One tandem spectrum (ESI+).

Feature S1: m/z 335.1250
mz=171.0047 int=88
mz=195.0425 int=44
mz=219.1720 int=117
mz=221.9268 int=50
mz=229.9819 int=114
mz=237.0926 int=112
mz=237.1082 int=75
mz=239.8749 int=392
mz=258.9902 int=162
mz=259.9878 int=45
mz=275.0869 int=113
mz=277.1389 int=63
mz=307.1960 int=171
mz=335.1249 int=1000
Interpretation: Ion formula probably C19H20NaO4+.

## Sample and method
Source: Homo sapiens
Instrument: 6545 Q-TOF LC/MS
Study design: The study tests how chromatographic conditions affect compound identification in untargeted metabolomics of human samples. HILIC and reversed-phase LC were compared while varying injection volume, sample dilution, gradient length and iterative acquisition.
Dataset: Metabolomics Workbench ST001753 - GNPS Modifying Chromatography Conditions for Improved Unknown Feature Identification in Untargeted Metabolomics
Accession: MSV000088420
